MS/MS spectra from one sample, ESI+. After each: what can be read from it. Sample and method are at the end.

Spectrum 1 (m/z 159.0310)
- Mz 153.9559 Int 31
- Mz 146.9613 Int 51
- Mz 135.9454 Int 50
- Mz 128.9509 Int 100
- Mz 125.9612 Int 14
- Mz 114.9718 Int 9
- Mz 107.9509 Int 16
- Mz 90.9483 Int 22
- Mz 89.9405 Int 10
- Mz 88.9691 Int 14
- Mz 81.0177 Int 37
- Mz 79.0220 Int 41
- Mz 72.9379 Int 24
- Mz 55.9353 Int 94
Likely inorganic or metal-containing ion. Confidence 0.80. Observed at 2 s.

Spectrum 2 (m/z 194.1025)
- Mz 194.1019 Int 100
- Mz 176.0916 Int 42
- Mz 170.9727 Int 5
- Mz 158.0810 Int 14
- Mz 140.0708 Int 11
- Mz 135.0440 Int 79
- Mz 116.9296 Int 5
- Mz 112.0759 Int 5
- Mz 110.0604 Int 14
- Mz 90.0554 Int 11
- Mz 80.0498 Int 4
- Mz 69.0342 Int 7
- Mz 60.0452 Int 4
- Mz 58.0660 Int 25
C7H16NO5+; most likely C7H15NO5 as [M+H]+. No structure assigned. Likely class: Organooxygen compounds. Confidence 0.89. Observed at 14 s.
Ranked candidates for C7H15NO5 [M+H]+: 0.23 N-Methylglucosamine, CNC(C=O)C(O)C(O)C(O)CO; 0.03 RefChem:934833, CNC1C(O)OC(CO)C(O)C1O; 0.74 other
Assigned peaks: 58.0660: C3H8N+; 60.0452: C2H6NO+; 69.0342: C4H5O+; 80.0498: C5H6N+; 90.0554: C3H8NO2+; 110.0604: C6H8NO+ loss of CH8O4; 112.0759: C6H10NO+ loss of CH6O4; 140.0708: C7H10NO2+ loss of 3 H2O; 158.0810: C7H12NO3+ loss of 2 H2O; 176.0916: C7H14NO4+ loss of H2O; 194.1019: precursor

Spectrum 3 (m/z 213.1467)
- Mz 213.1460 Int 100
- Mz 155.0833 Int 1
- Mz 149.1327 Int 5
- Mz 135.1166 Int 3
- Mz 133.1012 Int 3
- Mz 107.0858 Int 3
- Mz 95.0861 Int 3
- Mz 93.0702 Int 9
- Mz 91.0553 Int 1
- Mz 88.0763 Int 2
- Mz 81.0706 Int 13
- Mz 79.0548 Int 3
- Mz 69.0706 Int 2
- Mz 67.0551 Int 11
Fragments with one fitting formula: 135.1166 C10H15+. Formula: undetermined. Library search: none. Observed at 154 s.

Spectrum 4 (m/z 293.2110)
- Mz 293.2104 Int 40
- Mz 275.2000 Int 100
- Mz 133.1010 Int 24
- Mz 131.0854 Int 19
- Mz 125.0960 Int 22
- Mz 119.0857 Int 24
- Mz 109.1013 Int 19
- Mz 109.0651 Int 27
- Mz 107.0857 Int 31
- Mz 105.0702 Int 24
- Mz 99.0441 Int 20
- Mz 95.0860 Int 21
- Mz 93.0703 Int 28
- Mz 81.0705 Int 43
Composition C18H29O3+; not identified further. Confidence 1.00. Observed at 168 s.
Assigned peaks: 81.0705: C6H9+; 93.0703: C7H9+; 95.0860: C7H11+; 99.0441: C5H7O2+; 105.0702: C8H9+; 107.0857: C8H11+; 109.0651: C7H9O+; 109.1013: C8H13+; 119.0857: C9H11+; 125.0960: C8H13O+; 131.0854: C10H11+; 133.1010: C10H13+; 293.2104: precursor

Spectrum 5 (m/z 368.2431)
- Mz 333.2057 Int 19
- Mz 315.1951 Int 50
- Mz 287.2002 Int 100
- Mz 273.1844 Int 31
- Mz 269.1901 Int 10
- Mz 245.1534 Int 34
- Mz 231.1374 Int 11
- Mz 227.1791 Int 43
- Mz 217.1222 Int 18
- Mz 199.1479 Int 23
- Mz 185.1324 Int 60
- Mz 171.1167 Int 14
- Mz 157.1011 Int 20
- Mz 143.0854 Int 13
Fragments with one fitting formula: 157.1011 C12H13+, 143.0854 C11H11+. Formula: undetermined. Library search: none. Observed at 198 s.

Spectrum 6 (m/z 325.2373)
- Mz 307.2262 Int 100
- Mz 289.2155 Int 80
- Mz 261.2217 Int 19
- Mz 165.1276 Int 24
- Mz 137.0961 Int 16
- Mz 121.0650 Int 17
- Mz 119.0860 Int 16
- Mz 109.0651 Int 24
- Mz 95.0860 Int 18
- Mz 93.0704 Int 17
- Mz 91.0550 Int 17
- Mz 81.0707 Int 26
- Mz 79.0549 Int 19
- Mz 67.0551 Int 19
C19H33O4+; most likely C19H32O4 as [M+H]+. No structure assigned. Confidence 0.90. Observed at 198 s.
Assigned peaks: 67.0551: C5H7+; 79.0549: C6H7+; 81.0707: C6H9+; 91.0550: C7H7+; 93.0704: C7H9+; 95.0860: C7H11+; 109.0651: C7H9O+; 119.0860: C9H11+; 121.0650: C8H9O+; 137.0961: C9H13O+; 165.1276: C11H17O+; 261.2217: C18H29O+ loss of CH2O2 + H2O

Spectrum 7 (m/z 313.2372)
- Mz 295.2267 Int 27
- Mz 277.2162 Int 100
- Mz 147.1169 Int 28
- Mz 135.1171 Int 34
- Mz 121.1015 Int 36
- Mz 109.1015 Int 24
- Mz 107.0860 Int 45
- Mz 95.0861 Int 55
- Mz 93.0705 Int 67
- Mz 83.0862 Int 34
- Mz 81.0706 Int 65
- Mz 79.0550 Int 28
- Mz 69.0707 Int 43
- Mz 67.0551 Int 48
A weak lead: FA 18:1;O3, C18H34O5, [M+H-H2O]+. Confidence 0.51. Observed at 215 s.
Assigned peaks: 67.0551: C5H7+; 69.0707: C5H9+; 79.0550: C6H7+; 81.0706: C6H9+; 83.0862: C6H11+; 93.0705: C7H9+; 95.0861: C7H11+; 107.0860: C8H11+; 109.1015: C8H13+; 121.1015: C9H13+; 135.1171: C10H15+; 147.1169: C11H15+; 277.2162: C18H29O2+ loss of 2 H2O; 295.2267: C18H31O3+ loss of H2O

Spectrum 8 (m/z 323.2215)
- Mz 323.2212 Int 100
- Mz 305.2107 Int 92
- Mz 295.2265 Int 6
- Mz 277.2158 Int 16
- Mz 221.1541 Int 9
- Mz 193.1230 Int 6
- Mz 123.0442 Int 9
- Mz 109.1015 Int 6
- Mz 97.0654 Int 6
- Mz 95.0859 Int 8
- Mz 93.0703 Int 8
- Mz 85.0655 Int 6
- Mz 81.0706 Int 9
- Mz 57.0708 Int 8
Composition C19H31O4+; not identified further. Observed at 224 s.

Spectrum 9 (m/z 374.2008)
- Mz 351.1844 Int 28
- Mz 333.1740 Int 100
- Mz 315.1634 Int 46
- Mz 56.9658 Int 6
Candidate ion formulas, none certain: C18H32NO5S+ (71% of fragment height). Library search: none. Observed at 252 s.

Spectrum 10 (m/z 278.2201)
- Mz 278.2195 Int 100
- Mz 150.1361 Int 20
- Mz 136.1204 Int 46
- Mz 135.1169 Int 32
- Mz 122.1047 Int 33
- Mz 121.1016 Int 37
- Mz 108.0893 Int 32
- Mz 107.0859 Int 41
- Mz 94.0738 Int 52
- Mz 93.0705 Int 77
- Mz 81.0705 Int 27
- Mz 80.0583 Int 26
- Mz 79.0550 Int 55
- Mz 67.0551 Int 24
A weak lead: FA 18:3;O, C18H30O3, [M+H-H2O]+. What was isolated is the M+1 isotope of that ion. Confidence 0.67. Observed at 262 s.

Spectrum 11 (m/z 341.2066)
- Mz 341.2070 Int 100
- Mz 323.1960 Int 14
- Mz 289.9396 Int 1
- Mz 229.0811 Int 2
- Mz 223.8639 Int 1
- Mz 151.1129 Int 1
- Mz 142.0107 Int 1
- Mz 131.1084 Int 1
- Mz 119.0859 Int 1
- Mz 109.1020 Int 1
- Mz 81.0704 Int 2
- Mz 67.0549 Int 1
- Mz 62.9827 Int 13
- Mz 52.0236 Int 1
Precursor loses H2O to 323.1960. Fragments with one fitting formula: 151.1129 C10H15O+, 119.0859 C9H11+, 109.1020 C8H13+, 81.0704 C6H9+, 67.0549 C5H7+. Formula: undetermined. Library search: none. Observed at 272 s.

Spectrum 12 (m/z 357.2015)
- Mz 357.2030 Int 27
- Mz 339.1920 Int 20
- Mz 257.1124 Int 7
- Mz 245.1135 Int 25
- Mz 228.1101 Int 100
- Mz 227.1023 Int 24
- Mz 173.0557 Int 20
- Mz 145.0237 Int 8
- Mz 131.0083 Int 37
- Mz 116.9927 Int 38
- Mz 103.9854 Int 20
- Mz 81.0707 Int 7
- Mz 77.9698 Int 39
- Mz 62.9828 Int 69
Precursor loses H2O to 339.1920. Fragments with one fitting formula: 173.0557 C6H9N2O4+, 81.0707 C6H9+. Formula: undetermined. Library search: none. Observed at 276 s.

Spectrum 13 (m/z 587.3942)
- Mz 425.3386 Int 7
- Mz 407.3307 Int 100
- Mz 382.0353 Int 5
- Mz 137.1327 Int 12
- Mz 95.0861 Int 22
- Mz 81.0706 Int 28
Tentative composition C35H55O7+. Confidence 0.90. Observed at 334 s.
Assigned peaks: 81.0706: C6H9+; 95.0861: C7H11+; 137.1327: C10H17+; 407.3307: C29H43O+

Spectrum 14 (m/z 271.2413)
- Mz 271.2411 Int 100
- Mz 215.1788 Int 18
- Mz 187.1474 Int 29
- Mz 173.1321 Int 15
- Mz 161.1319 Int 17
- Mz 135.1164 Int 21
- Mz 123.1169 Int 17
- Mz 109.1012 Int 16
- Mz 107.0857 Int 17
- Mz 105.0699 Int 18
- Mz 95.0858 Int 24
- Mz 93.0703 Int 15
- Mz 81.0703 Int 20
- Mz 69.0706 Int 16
Precursor loses C4H8 to 215.1788. Fragments with one fitting formula: 123.1169 C9H15+, 109.1012 C8H13+, 107.0857 C8H11+, 105.0699 C8H9+, 95.0858 C7H11+, 93.0703 C7H9+, 81.0703 C6H9+, 69.0706 C5H9+. Formula: undetermined. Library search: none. Observed at 348 s.

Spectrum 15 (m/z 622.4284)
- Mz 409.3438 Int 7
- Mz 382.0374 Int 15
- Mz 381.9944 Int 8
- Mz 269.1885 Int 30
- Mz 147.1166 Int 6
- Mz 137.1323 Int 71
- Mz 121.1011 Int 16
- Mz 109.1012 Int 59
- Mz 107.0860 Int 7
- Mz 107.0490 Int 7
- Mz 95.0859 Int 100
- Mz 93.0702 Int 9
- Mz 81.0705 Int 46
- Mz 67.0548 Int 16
Fragments with one fitting formula: 147.1166 C11H15+, 137.1323 C10H17+, 121.1011 C9H13+, 109.1012 C8H13+, 107.0860 C8H11+, 95.0859 C7H11+, 93.0702 C7H9+, 81.0705 C6H9+, 67.0548 C5H7+. Formula: undetermined. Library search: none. Observed at 349 s.

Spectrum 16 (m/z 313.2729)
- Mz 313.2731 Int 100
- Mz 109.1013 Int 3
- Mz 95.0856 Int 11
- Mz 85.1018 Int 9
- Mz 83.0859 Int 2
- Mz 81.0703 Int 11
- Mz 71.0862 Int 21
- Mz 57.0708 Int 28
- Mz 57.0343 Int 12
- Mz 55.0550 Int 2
A weak lead: MG 16:0, C19H38O4, [M+H-H2O]+. Confidence 0.69. Observed at 359 s.
Assigned peaks: 55.0550: C4H7+; 57.0343: C3H5O+; 57.0708: C4H9+; 71.0862: C5H11+; 81.0703: C6H9+; 83.0859: C6H11+; 85.1018: C6H13+; 95.0856: C7H11+; 109.1013: C8H13+; 313.2731: precursor

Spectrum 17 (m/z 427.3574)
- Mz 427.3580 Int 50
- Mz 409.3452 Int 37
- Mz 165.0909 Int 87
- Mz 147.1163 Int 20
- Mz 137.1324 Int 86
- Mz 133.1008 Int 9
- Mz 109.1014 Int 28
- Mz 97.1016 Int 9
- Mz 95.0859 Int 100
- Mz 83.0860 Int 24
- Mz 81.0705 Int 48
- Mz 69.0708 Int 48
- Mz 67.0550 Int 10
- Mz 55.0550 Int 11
Tentative composition C29H47O2+. Confidence 0.72. Observed at 362 s.
Ranked candidates for C29H46O2 [M+H]+: 0.44 CC(C)=CCCC(C)=CCCC(C)CCCC1(C)CCc2c(C)c(O)c(C)c(C)c2O1; 0.56 other
Assigned peaks: 55.0550: C4H7+; 67.0550: C5H7+; 69.0708: C5H9+; 81.0705: C6H9+; 83.0860: C6H11+; 95.0859: C7H11+; 97.1016: C7H13+; 109.1014: C8H13+; 133.1008: C10H13+; 137.1324: C10H17+; 165.0909: C10H13O2+; 427.3580: precursor

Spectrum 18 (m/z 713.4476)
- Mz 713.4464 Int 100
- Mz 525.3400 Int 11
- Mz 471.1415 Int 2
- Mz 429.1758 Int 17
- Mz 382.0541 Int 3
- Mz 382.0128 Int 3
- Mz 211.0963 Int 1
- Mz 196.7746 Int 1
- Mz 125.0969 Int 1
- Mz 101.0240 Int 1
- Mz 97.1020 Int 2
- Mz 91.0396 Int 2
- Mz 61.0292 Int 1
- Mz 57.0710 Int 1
Fragments with one fitting formula: 125.0969 C8H13O+, 101.0240 C4H5O3+, 97.1020 C7H13+, 91.0396 C3H7O3+, 61.0292 C2H5O2+. Candidate ion formulas, none certain: C36H66NaO12+ (82% of fragment height). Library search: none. Observed at 378 s.

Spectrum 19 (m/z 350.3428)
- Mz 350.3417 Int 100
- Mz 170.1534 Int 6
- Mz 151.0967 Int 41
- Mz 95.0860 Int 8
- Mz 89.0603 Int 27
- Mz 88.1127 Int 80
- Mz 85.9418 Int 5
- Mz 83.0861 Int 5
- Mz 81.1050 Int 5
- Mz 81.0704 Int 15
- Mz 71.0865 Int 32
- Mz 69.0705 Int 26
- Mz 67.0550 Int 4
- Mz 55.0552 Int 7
Likely amylamine-C18:2, CCCCCC=CCC=CCCCCCCCC(=O)NCCCCC or a close isomer (C23H43NO, [M+H]+). Confidence 0.85. Observed at 384 s.
Ranked candidates for C23H43NO [M+H]+: 0.35 amylamine-C18:2, CCCCCC=CCC=CCCCCCCCC(=O)NCCCCC; 0.65 other
Assigned peaks: 55.0552: C4H7+; 67.0550: C5H7+; 69.0705: C5H9+; 71.0865: C5H11+; 81.0704: C6H9+; 83.0861: C6H11+; 88.1127: C5H14N+; 95.0860: C7H11+; 350.3417: precursor

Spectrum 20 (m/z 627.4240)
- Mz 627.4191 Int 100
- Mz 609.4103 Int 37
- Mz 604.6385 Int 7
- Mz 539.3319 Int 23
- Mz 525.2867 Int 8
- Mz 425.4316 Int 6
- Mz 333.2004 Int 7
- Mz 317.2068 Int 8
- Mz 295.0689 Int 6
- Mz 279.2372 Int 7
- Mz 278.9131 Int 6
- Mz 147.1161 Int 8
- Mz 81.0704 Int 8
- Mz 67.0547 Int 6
Fragments with one fitting formula: 81.0704 C6H9+, 67.0547 C5H7+. Formula: undetermined. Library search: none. Observed at 384 s.

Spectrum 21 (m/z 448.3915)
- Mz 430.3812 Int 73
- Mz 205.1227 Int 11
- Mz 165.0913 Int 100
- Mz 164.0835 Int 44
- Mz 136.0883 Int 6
Precursor loses H2O to 430.3812. Candidate ion formulas, none certain: C27H50N3O2+ (93% of fragment height). The first would be C27H49N3O2 as [M+H]+. Under C27H50N3O2+: fragments: 430.3812 C27H48N3O+, 205.1227 C13H17O2+, 165.0913 C10H13O2+, 136.0883 C7H10N3+. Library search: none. Observed at 405 s.

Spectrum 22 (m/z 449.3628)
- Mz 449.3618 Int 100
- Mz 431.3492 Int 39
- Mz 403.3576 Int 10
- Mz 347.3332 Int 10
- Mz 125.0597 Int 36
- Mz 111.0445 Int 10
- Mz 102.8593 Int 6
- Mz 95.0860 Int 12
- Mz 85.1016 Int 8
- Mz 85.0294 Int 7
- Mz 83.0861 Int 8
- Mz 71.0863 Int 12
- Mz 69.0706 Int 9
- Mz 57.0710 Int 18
Tentative composition C28H49O4+. Confidence 0.89. Observed at 415 s.
Assigned peaks: 57.0710: C4H9+; 69.0706: C5H9+; 71.0863: C5H11+; 83.0861: C6H11+; 85.0294: C4H5O2+; 85.1016: C6H13+; 95.0860: C7H11+; 111.0445: C6H7O2+; 125.0597: C7H9O2+; 347.3332: C24H43O+; 403.3576: C27H47O2+ loss of CH2O2; 449.3618: precursor

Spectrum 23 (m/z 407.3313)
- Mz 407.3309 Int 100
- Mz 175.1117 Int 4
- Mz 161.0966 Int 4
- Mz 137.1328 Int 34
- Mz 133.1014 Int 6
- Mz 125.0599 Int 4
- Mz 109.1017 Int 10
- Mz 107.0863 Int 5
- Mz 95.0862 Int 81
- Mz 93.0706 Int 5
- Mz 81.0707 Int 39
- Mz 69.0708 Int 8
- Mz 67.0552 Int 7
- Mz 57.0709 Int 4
Tentative composition C29H43O+. This ion alone may not settle the call. Confidence 0.63. Observed at 439 s.
Assigned peaks: 57.0709: C4H9+; 67.0552: C5H7+; 69.0708: C5H9+; 81.0707: C6H9+; 93.0706: C7H9+; 95.0862: C7H11+; 107.0863: C8H11+; 109.1017: C8H13+; 133.1014: C10H13+; 137.1328: C10H17+; 161.0966: C11H13O+; 175.1117: C12H15O+; 407.3309: precursor

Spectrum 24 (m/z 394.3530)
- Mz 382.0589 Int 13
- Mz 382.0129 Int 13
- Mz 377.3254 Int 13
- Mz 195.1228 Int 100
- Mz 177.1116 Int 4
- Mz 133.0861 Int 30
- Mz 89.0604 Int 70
C21H48NO5+; most likely C21H44O5 as [M+NH4]+. No structure assigned. This scan alone may not settle the call. Confidence 0.92. Observed at 441 s.
Ranked candidates for C21H44O5 [M+NH4]+: 0.30 2-[2-[2-(2-tridecoxyethoxy)ethoxy]ethoxy]ethanol, CCCCCCCCCCCCCOCCOCCOCCOCCO; 0.04 2-[2-[2-[2-(11-methyldodecoxy)ethoxy]ethoxy]ethoxy]ethanol, CC(C)CCCCCCCCCCOCCOCCOCCOCCO; 0.66 other
Assigned peaks: 195.1228: C8H19O5+

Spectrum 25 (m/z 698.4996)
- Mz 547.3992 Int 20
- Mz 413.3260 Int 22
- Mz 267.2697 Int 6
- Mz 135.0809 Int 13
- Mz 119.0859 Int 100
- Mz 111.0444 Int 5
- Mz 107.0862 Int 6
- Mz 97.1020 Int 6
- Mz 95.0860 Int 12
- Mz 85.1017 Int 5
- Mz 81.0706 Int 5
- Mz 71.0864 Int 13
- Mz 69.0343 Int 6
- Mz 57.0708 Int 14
C42H68NO7+; most likely C42H64O7 as [M+NH4]+. No structure assigned. Confidence 0.89. Observed at 451 s.
Ranked candidates for C42H64O7 [M+NH4]+: 0.47 CCCCCCCCCCCCCCCCCC(=O)OCC(O)C1OC(c2ccc(C)c(C)c2)OC2COC(c3ccc(C)c(C)c3)OC21; 0.53 other
Assigned peaks: 57.0708: C4H9+; 69.0343: C4H5O+; 71.0864: C5H11+; 81.0706: C6H9+; 85.1017: C6H13+; 95.0860: C7H11+; 97.1020: C7H13+; 107.0862: C8H11+; 111.0444: C6H7O2+; 119.0859: C9H11+; 135.0809: C9H11O+; 267.2697: C18H35O+; 413.3260: C24H45O5+; 547.3992: C33H55O6+

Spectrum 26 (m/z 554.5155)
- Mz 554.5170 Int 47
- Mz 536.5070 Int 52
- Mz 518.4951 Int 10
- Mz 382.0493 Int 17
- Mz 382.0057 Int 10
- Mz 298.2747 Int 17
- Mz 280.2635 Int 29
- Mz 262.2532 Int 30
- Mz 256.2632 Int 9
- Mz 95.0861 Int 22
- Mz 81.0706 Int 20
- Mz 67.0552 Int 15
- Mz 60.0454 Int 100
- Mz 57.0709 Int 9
A weak lead: Cer 34:1;O3, C34H67NO4, [M+H]+. Confidence 0.63. Observed at 459 s.
Assigned peaks: 57.0709: C4H9+; 60.0454: C2H6NO+; 67.0552: C5H7+; 81.0706: C6H9+; 95.0861: C7H11+; 256.2632: C16H34NO+; 262.2532: C18H32N+; 280.2635: C18H34NO+; 298.2747: C18H36NO2+; 518.4951: C34H64NO2+ loss of 2 H2O; 536.5070: C34H66NO3+ loss of H2O; 554.5170: precursor

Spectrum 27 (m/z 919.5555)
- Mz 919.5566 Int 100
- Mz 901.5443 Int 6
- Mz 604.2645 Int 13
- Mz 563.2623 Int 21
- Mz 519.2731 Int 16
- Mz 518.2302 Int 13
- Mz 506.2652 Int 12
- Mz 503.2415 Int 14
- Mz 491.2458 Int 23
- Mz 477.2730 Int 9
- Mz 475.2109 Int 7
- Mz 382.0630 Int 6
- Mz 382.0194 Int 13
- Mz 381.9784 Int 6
C55H75N4O8+; most likely C55H74N4O8 as [M+H]+. No structure assigned. This scan alone may not settle the call. Confidence 0.72. Observed at 502 s.
Assigned peaks: 475.2109: C24H31N2O8+; 477.2730: C24H37N4O6+; 506.2652: C29H36N3O5+; 518.2302: C29H32N3O6+; 519.2731: C27H39N2O8+; 563.2623: C31H37N3O7+•; 919.5566: precursor

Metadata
Source: Omphalea bracteata
Instrument: Q Exactive
Preparation in this study: Leaves extracted with 100% ethyl acetate, C18 solid phase extraction, reverse phase C18 LC-MS on Q Exactive, positive electrospray ionization.
This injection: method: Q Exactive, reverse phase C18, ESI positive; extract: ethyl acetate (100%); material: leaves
Project: sdiv ecometabolomics toydataset
Keywords: ecometabolomics
